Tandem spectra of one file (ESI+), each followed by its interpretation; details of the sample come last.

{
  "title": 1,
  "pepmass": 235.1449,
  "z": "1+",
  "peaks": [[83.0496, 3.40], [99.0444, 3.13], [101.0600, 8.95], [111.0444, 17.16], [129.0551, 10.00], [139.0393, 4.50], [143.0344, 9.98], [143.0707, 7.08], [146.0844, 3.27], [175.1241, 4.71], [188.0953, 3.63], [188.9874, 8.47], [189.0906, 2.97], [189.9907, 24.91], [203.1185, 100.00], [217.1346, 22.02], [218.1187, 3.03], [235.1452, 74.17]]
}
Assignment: Low-mass fragments fit 111.0444 C6H7O2+, 101.0600 C5H9O2+. Formula: undetermined. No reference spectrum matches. RT = 217 s

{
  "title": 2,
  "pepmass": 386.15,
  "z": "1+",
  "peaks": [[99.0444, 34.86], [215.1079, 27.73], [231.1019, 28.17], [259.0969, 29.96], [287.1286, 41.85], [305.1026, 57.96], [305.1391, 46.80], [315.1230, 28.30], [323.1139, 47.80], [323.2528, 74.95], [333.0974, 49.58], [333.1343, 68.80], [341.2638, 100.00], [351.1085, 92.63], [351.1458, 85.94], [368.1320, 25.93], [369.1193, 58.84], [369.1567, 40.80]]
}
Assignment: Likely metal adduct ion. RT = 221 s

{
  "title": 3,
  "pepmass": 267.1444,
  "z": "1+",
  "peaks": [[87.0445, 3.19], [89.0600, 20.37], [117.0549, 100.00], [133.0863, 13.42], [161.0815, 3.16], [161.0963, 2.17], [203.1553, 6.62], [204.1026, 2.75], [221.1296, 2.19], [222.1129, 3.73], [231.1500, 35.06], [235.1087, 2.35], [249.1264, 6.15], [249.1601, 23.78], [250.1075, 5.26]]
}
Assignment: Low-mass fragments fit 133.0863 C6H13O3+, 117.0549 C5H9O3+, 89.0600 C4H9O2+. Possible markers: 89.0600 (polyethylene glycol unit). Formula: undetermined. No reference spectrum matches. RT = 199 s

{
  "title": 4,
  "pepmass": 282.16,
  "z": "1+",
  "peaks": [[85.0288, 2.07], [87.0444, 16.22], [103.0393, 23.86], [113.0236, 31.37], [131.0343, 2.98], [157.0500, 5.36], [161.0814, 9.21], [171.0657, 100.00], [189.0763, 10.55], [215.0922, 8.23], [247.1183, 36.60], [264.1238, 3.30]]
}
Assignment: Low-mass fragments fit 103.0393 C4H7O3+, 87.0444 C4H7O2+. Formula: undetermined. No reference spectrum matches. RT = 213 s

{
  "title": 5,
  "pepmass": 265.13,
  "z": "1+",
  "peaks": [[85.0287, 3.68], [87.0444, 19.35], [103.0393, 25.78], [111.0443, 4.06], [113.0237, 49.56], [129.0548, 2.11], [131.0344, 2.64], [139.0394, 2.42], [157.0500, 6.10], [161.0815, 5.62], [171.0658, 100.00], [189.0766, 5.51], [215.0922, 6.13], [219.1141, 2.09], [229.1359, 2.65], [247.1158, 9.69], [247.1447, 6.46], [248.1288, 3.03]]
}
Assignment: Low-mass fragments fit 161.0815 C7H13O4+, 103.0393 C4H7O3+, 87.0444 C4H7O2+. Formula: undetermined. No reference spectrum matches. RT = 215 s

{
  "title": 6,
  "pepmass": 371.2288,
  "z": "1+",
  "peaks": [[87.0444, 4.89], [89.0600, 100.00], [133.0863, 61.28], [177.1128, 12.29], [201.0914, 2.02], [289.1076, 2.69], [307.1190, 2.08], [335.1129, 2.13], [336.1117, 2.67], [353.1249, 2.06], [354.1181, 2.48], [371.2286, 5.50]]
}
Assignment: Low-mass fragments fit 133.0863 C6H13O3+, 89.0600 C4H9O2+. Possible markers: 133.0863 (polyethylene glycol unit), 89.0600 (polyethylene glycol unit). Formula: undetermined. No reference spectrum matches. RT = 216 s

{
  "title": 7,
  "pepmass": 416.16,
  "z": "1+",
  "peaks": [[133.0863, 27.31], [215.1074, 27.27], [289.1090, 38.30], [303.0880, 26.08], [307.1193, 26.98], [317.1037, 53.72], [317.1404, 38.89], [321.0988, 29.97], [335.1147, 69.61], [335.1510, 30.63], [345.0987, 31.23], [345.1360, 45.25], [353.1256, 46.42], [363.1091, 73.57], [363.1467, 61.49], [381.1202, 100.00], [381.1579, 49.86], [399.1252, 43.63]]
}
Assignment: Low-mass fragments fit 133.0863 C6H13O3+. Possible markers: 133.0863 (polyethylene glycol unit). Formula: undetermined. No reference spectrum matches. RT = 217 s

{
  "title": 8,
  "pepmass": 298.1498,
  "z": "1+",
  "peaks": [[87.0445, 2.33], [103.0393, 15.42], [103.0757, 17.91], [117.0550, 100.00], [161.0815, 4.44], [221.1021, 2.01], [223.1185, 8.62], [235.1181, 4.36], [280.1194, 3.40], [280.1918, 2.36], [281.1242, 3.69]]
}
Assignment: Low-mass fragments fit 117.0550 C5H9O3+, 103.0757 C5H11O2+, 103.0393 C4H7O3+. Formula: undetermined. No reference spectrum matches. RT = 207 s

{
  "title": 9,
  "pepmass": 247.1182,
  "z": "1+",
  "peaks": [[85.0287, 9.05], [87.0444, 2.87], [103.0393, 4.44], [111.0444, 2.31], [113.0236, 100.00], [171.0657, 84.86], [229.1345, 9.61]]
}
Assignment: Low-mass fragments fit 171.0657 C8H11O4+, 113.0236 C5H5O3+, 85.0287 C4H5O2+. Formula: undetermined. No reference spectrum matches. RT = 215 s

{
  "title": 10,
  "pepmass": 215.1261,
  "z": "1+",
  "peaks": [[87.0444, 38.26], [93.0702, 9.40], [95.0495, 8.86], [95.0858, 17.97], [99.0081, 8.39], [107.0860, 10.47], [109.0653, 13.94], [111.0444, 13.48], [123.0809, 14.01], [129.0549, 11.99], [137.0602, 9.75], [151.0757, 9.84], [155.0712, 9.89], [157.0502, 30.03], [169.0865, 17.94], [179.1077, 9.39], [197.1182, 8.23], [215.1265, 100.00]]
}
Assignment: Low-mass fragments fit 169.0865 C9H13O3+, 155.0712 C8H11O3+. Formula: undetermined. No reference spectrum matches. RT = 209 s

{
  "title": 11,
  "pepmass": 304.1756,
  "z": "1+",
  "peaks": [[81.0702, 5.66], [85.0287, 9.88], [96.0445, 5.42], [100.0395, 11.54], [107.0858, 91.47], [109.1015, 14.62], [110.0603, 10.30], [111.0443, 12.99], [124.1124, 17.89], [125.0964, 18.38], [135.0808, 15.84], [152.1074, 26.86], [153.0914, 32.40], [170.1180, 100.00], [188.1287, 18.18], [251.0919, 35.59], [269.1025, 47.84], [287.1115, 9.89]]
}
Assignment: Low-mass fragments fit 170.1180 C9H16NO2+, 153.0914 C9H13O2+, 152.1074 C9H14NO+, 125.0964 C8H13O+, 124.1124 C8H14N+, 111.0443 C6H7O2+, 110.0603 C6H8NO+, 109.1015 C8H13+, 107.0858 C8H11+, 100.0395 C4H6NO2+, 96.0445 C5H6NO+, 85.0287 C4H5O2+, 81.0702 C6H9+. Formula: undetermined. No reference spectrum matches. RT = 204 s

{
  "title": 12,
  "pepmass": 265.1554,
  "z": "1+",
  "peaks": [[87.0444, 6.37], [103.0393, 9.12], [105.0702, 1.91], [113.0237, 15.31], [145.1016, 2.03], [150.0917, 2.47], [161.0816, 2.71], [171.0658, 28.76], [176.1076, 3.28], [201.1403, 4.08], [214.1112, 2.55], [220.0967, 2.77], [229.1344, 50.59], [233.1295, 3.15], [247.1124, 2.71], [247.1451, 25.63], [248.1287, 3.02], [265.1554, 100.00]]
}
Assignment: Low-mass fragments fit 113.0237 C5H5O3+, 103.0393 C4H7O3+, 87.0444 C4H7O2+. Formula: undetermined. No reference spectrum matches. RT = 221 s

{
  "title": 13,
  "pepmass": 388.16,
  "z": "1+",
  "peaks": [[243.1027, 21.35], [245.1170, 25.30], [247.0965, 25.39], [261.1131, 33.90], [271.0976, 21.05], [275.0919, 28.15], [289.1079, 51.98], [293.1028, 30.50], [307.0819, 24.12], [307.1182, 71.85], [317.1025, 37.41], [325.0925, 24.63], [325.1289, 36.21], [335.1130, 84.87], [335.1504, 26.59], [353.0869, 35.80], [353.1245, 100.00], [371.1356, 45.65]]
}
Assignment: Formula: undetermined. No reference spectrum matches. RT = 207 s

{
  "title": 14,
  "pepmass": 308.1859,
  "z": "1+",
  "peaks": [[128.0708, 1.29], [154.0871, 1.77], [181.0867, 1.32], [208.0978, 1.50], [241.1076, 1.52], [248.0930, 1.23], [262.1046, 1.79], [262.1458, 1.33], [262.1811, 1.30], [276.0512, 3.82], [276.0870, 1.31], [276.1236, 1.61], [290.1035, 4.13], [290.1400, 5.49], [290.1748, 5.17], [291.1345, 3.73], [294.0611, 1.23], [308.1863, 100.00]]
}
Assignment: Low-mass fragments fit 154.0871 C8H12NO2+, 128.0708 C6H10NO2+. Formula: undetermined. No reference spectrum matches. RT = 208 s

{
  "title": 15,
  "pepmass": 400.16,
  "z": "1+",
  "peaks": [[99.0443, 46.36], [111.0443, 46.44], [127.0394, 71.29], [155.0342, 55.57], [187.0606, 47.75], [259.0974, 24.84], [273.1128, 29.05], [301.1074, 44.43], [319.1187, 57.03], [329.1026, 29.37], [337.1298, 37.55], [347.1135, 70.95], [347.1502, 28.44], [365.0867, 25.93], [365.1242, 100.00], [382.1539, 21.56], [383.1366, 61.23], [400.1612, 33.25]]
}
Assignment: Low-mass fragments fit 155.0342 C7H7O4+, 127.0394 C6H7O3+, 111.0443 C6H7O2+, 99.0443 C5H7O2+. Formula: undetermined. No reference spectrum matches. RT = 201 s

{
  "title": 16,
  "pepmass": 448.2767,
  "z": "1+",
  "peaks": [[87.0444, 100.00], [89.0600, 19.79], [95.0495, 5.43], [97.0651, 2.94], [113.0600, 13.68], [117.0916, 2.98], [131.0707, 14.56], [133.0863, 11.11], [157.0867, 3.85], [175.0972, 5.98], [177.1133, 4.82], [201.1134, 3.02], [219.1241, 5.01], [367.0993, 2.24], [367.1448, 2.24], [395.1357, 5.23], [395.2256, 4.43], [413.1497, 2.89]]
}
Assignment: Low-mass fragments fit 133.0863 C6H13O3+, 131.0707 C6H11O3+, 113.0600 C6H9O2+, 95.0495 C6H7O+, 89.0600 C4H9O2+, 87.0444 C4H7O2+. Possible markers: 89.0600 (polyethylene glycol unit). Formula: undetermined. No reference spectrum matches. RT = 217 s

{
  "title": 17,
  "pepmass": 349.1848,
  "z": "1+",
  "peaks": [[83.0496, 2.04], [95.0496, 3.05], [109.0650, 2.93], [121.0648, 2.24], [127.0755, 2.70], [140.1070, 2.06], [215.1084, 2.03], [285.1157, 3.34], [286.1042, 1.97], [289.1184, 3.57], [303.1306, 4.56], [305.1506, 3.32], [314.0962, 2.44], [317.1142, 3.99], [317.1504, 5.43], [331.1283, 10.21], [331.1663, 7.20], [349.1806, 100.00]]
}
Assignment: Low-mass fragments fit 140.1070 C8H14NO+, 127.0755 C7H11O2+, 121.0648 C8H9O+, 109.0650 C7H9O+, 95.0496 C6H7O+, 83.0496 C5H7O+. Formula: undetermined. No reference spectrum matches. RT = 200 s

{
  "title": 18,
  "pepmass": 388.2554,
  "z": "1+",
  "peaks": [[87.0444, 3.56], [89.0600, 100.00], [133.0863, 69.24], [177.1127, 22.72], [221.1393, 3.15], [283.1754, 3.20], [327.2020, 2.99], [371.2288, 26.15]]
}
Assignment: Low-mass fragments fit 133.0863 C6H13O3+, 89.0600 C4H9O2+. Possible markers: 133.0863 (polyethylene glycol unit), 89.0600 (polyethylene glycol unit). Formula: undetermined. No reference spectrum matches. RT = 216 s

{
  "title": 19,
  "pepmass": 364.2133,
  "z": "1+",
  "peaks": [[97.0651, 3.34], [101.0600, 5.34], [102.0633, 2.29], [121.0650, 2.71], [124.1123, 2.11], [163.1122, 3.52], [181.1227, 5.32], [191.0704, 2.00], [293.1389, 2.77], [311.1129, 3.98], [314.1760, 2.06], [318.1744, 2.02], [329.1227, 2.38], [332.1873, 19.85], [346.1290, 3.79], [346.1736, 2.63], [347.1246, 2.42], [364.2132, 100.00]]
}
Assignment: Low-mass fragments fit 163.1122 C11H15O+, 124.1123 C8H14N+, 121.0650 C8H9O+, 101.0600 C5H9O2+, 97.0651 C6H9O+. Formula: undetermined. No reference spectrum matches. RT = 209 s

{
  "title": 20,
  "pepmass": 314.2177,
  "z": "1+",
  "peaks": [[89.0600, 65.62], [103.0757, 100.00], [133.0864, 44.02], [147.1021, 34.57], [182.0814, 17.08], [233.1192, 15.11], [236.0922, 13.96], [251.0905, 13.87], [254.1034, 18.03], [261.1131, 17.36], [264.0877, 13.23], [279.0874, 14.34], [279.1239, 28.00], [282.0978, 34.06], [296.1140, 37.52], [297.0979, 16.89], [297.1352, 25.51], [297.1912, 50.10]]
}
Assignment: Low-mass fragments fit 103.0757 C5H11O2+, 89.0600 C4H9O2+. Possible markers: 89.0600 (polyethylene glycol unit). Formula: undetermined. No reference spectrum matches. RT = 221 s

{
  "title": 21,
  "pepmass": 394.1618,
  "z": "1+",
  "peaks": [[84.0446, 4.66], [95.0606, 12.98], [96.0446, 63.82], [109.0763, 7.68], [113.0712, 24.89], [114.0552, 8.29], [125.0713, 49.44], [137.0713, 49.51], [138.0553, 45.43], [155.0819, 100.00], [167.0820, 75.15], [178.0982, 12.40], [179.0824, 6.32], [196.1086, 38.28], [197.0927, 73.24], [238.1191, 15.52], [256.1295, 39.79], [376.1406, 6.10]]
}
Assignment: Low-mass fragments fit 167.0820 C8H11N2O2+, 155.0819 C7H11N2O2+, 138.0553 C7H8NO2+, 137.0713 C7H9N2O+, 125.0713 C6H9N2O+, 114.0552 C5H8NO2+, 113.0712 C5H9N2O+, 109.0763 C6H9N2+, 96.0446 C5H6NO+, 95.0606 C5H7N2+. Formula: undetermined. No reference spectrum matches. RT = 200 s

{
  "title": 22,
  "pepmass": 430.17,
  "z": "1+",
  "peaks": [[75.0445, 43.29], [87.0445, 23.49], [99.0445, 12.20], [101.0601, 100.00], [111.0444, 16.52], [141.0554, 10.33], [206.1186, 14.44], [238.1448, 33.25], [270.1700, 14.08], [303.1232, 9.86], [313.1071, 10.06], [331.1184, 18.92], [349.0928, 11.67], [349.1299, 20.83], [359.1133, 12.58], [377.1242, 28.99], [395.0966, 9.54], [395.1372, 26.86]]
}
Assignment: Low-mass fragments fit 141.0554 C7H9O3+, 111.0444 C6H7O2+, 101.0601 C5H9O2+, 99.0445 C5H7O2+, 87.0445 C4H7O2+, 75.0445 C3H7O2+. Formula: undetermined. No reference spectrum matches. RT = 213 s

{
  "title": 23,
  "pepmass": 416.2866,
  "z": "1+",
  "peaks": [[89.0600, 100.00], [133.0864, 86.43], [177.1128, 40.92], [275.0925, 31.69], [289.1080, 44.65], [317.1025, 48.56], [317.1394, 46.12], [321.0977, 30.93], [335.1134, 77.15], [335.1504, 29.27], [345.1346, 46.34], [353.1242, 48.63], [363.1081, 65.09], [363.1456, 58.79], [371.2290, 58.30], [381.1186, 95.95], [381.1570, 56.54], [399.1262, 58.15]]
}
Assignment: Low-mass fragments fit 133.0864 C6H13O3+, 89.0600 C4H9O2+. Possible markers: 133.0864 (polyethylene glycol unit), 89.0600 (polyethylene glycol unit). Formula: undetermined. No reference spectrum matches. RT = 216 s

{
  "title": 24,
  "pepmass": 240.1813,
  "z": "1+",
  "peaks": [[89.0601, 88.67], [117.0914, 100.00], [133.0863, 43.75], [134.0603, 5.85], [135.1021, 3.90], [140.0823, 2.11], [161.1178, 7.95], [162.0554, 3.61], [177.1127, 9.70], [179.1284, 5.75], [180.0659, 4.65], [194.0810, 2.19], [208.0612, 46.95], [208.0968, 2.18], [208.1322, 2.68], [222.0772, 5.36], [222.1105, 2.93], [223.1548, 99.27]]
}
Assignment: Formula: undetermined. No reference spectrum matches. RT = 212 s

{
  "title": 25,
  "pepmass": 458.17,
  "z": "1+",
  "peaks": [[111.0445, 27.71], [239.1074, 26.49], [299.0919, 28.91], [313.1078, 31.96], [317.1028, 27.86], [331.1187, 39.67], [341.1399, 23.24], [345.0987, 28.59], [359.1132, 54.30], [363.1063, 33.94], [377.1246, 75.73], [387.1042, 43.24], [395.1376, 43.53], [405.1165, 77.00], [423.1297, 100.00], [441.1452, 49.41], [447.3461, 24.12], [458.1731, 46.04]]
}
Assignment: Low-mass fragments fit 111.0445 C6H7O2+. Formula: undetermined. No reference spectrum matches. RT = 201 s

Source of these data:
Source given for the study: environmental samples
Instrument: Q Exactive
Sample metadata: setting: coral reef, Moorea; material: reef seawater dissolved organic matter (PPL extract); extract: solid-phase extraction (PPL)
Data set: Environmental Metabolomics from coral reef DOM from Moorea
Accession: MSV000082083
